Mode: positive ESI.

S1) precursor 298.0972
strong (>30%): 136.063 [C5H6N5+]
medium (5-30%): 95.089 104.057 107.053 [C4H11OS+] 110.076 121.077 130.096 137.064 175.120 183.114 [C9H15N2O2+]
What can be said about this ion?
[M+H]+ of C11H15N5O3S; a weak lead is 5'-methylthioadenosine, CSCC1OC(n2cnc3c(N)ncnc32)C(O)C1O or something close to it. Likely class: 5'-deoxyribonucleosides. Observed at 14.8 min.
Structure candidates for C11H15N5O3S [M+H]+, most likely first: 5'-methylthioadenosine, CSCC1OC(n2cnc3c(N)ncnc32)C(O)C1O (38%); CSC1C(O)C(CO)OC1n1cnc2c(N)ncnc21 (9%); none of these (53%)

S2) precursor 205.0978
strong (>30%): 115.055 [C9H7+ (C2H6N2O2 lost)] 117.058 [C8H7N+•] 118.065 [C8H8N+ (C3H5NO2 lost)] 132.082 [C9H10N+ (C2H3NO2 lost)] 142.066 [C10H8N+ (CH5NO2 lost)] 143.073 [C10H9N+•] 144.081 [C10H10N+ (CH3NO2 lost)] 146.059 [C9H8NO+ (C2H5NO lost)]
medium (5-30%): 130.066 [C9H8N+ (C2H5NO2 lost)] 170.060 [C11H8NO+ (H2O + NH3 lost)]
What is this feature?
[M+H]+ of C11H12N2O2; best candidate, uncertain: Tryptophan, NC(Cc1c[nH]c2ccccc12)C(=O)O. Likely class: Indoles and derivatives. Observed at 15.1 min.
Structure candidates for C11H12N2O2 [M+H]+, most likely first: Tryptophan, NC(Cc1c[nH]c2ccccc12)C(=O)O (70%); none of these (30%)

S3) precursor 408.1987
strong (>30%): 141.102 [C7H13N2O+] 166.087 187.108 [C8H15N2O3+] 200.140 [C9H18N3O2+] 212.092 [C10H14NO4+] 229.121 [C13H15N3O+•]
medium (5-30%): 132.102 [C6H14NO2+] 167.089 183.114 [C9H15N2O2+] 271.126
Annotation?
Ion C16H30N3O9+, likely [M+H]+ of C16H29N3O9; structure open. Observed at 15.2 min.

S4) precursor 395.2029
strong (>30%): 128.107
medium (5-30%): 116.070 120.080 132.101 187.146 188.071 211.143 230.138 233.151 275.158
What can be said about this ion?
By mass alone: 128.107 C7H14NO+, 120.080 C8H10N+, 116.070 C5H10NO2+. Often a marker: 120.080 (phenylalanine immonium); isomers are possible. Observed at 15.3 min.

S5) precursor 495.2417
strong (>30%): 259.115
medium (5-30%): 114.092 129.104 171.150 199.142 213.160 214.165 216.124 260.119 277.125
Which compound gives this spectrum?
By mass alone: 171.150 C9H19N2O+, 114.092 C6H12NO+. Observed at 15.8 min.

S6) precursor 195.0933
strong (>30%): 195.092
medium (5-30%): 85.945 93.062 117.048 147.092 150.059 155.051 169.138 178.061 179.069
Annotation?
No confident match or formula. Observed at 15.8 min.

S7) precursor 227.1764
strong (>30%): 100.112 [C6H14N+]
medium (5-30%): 98.098 101.115 108.041 137.082 137.107 [C8H13N2+ (C4H10O2 lost)] 139.066 141.099 199.182 209.127
What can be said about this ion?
Ion formula probably C12H23N2O2+. Observed at 16.0 min.

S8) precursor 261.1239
strong (>30%): 130.066 132.046 158.060 [C10H8NO+]
medium (5-30%): 107.050 [C7H7O+] 116.071 [C5H10NO2+] 120.080 [C8H10N+] 146.058 157.079 217.075 219.090 [C12H13NO3+•]
What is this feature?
Ion C14H17N2O3+, likely [M+H]+ of C14H16N2O3; structure open. Observed at 16.1 min.

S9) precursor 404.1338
strong (>30%): 136.062 [C5H6N5+]
medium (5-30%): 119.033 120.084 130.069 137.064 166.075 181.131 [C5H17N4O3+] 193.044 213.019 245.093 [C13H13N2O3+]
Annotation?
Ion formula probably C14H23N5O7P+. Observed at 16.1 min.
Structure candidates for C14H22N5O7P [M+H]+, most likely first: CCOP(=O)(OCC)OCC1OC(n2cnc3c(N)ncnc32)C(O)C1O (23%); B-Factor, CCCCOP(=O)(O)OC1C(CO)OC(n2cnc3c(N)ncnc32)C1O (10%); CCCCOP(=O)(O)OCC1OC(n2cnc3c(N)ncnc32)C(O)C1O (3%); none of these (64%)

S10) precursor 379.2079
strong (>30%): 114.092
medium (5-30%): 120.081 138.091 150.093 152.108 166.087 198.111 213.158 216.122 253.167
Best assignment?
By mass alone: 166.087 C9H12NO2+, 152.108 C9H14NO+, 120.081 C8H10N+, 114.092 C6H12NO+. Observed at 16.4 min.

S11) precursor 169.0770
strong (>30%): 115.055 [C9H7+ (C2H2N2 lost)] 169.075 [C11H9N2+ (precursor)]
medium (5-30%): 121.076 128.953 129.057 [C9H7N+•] 141.059 142.065 [C10H8N+ (HCN lost)] 143.070
weak (<5%): 113.961 116.055
Identity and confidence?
[M+H]+ of C11H8N2; best candidate, uncertain: Norharman, c1ccc2c(c1)[nH]c1cnccc12. Likely class: Indoles and derivatives. A better scan would help confirm this. Observed at 16.4 min.
Structure candidates for C11H8N2 [M+H]+, most likely first: Norharman, c1ccc2c(c1)[nH]c1cnccc12 (55%); 5-Carboline, c1ccc2c(c1)[nH]c1ccncc12 (4%); none of these (41%)

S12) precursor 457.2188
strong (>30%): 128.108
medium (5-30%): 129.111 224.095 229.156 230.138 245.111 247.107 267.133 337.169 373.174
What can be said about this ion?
Unknown. Observed at 17.0 min.

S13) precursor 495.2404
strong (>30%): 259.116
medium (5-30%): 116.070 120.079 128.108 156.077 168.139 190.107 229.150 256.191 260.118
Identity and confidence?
By mass alone: 168.139 C10H18NO+, 156.077 C6H10N3O2+, 128.108 C7H14NO+. Observed at 17.0 min.

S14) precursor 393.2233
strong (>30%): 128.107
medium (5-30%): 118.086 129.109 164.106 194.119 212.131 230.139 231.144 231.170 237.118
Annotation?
Precursor loses C6H10O5 to 231.170. By mass alone: 128.107 C7H14NO+, 118.086 C5H12NO2+. Observed at 17.4 min.

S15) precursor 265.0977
strong (>30%): 206.084 [C14H10N2+•] 219.090
medium (5-30%): 167.061 [C11H7N2+ from *c1nccc2c1[nH]c1ccccc12] 185.071 [C11H9N2O+ (C5H4O lost)] 205.077 [C14H9N2+ (C2H4O2 lost)] 207.089 235.089 247.088 [C16H11N2O+ (H2O lost)] 248.091 265.096 [C16H13N2O2+ (precursor)]
Which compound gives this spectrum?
[M+H]+ of C16H12N2O2, probably Perlolyrine, OCc1ccc(-c2nccc3c2[nH]c2ccccc23)o1. Observed at 18.1 min.
Structure candidates for C16H12N2O2 [M+H]+, most likely first: Perlolyrine, OCc1ccc(-c2nccc3c2[nH]c2ccccc23)o1 (71%); none of these (29%)

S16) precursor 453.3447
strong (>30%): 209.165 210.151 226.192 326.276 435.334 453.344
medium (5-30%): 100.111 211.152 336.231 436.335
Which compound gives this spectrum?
The ion is C24H45N4O4+. A better scan would help confirm this. Observed at 18.2 min.

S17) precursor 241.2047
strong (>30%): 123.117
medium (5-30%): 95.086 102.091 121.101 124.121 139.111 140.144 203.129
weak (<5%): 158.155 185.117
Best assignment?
By mass alone: 140.144 C9H18N+. Observed at 18.4 min.

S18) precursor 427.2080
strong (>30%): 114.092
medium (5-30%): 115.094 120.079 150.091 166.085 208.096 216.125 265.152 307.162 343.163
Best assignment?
By mass alone: 150.091 C9H12NO+, 114.092 C6H12NO+. Observed at 18.5 min.

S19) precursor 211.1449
strong (>30%): 98.060 [C5H8NO+] 114.092 [C6H12NO+ (C5H7NO lost)] 120.081 [C8H10N+ (C3H9NO2 lost)] 138.129 154.073 [C7H10N2O2+•]
medium (5-30%): 110.062 153.064 166.123 [C10H16NO+ (CH3NO lost)] 183.150 [C10H19N2O+ (CO lost)] 196.061
Identity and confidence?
[M+H]+ of C11H18N2O2; a weak lead is Cyclo(proline-leucine), CC(C)CC1NC(=O)C2CCCN2C1=O or something close to it. Likely class: Carboxylic acids and derivatives. Observed at 18.9 min.
Structure candidates for C11H18N2O2 [M+H]+, most likely first: Cyclo(proline-leucine), CC(C)CC1NC(=O)C2CCCN2C1=O (58%); none of these (42%)

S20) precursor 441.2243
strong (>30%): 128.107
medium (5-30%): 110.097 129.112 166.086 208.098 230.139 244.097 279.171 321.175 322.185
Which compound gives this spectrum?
Precursor loses C6H10O5 to 279.171. By mass alone: 128.107 C7H14NO+. Observed at 19.7 min.

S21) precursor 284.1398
strong (>30%): 130.065 [C9H8N+]
medium (5-30%): 103.056 125.071 [C6H9N2O+] 131.068 132.077 [C4H10N3O2+] 153.069 159.089 170.062 175.060 195.169
Best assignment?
[M+H]+ of C16H17N3O2: cyclo(L-Trp-L-Pro), O=C1NC(Cc2c[nH]c3ccccc23)C(=O)N2CCCC12, or an isomer much like it. Likely class: Carboxylic acids and derivatives. A better scan would help confirm this. Observed at 20.2 min.
Structure candidates for C16H17N3O2 [M+H]+, most likely first: cyclo(L-Trp-L-Pro), O=C1NC(Cc2c[nH]c3ccccc23)C(=O)N2CCCC12 (92%); none of these (8%)

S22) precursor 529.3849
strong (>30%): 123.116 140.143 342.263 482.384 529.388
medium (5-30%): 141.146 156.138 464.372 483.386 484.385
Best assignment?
Ion formula probably C28H53N2O7+. Observed at 23.0 min.

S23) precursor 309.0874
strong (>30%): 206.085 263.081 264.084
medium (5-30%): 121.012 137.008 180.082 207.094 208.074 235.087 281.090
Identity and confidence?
Ion formula probably C17H13N2O4+. This spectrum alone may not be enough to confirm it. Observed at 23.3 min.

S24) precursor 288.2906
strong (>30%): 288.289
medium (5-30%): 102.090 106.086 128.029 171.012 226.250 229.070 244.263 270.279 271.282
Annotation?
The ion is C17H38NO2+. Observed at 23.9 min.

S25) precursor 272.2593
strong (>30%): 100.076 [C5H10NO+]
medium (5-30%): 96.092 101.077 102.057 104.074 117.996 133.976 148.982 158.064 254.249 [C16H32NO+ (H2O lost)]
What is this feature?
The ion is C16H34NO2+. A better scan would help confirm this. Observed at 24.0 min.

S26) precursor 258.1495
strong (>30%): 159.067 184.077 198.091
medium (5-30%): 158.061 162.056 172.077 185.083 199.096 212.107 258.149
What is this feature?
Precursor loses C2H6O to 212.107. Observed at 25.3 min.

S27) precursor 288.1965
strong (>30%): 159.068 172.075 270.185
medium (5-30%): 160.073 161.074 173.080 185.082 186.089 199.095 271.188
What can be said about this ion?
Tentative formulas, best first: C18H26NO2+, score 0.92. The first would be C18H25NO2 as [M+H]+. If C18H26NO2+: fragment formulas: 270.185 C18H24NO+, 172.075 C11H10NO+. Precursor loses H2O to 270.185. Observed at 25.3 min.

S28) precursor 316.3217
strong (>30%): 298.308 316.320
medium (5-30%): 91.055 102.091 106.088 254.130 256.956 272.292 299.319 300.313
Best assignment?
Ion formula probably C19H42NO2+. Observed at 25.6 min.

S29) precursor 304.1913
strong (>30%): 286.180 [C18H24NO2+ (H2O lost)] 304.191 [C18H26NO3+ (precursor)]
medium (5-30%): 162.054 176.068 185.080 212.237 287.182 288.185
weak (<5%): 159.066
Identity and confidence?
The ion is C18H26NO3+. Likely class: Quinolines and derivatives. A better scan would help confirm this. Observed at 26.2 min.

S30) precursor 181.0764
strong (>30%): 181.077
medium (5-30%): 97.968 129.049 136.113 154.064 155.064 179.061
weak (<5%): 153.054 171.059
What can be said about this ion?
The ion is C12H9N2+. Observed at 26.7 min.

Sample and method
Species: Pseudomonas aeruginosa
Instrument: maXis
Preparation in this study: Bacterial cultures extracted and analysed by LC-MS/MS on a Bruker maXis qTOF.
Genotype: phzF2 transposon insertion mutant
Strain: PAO1 phzF2 transposon mutant
Data set: Paeruginosa PAO1 - PhzF2 metabolomics
Repository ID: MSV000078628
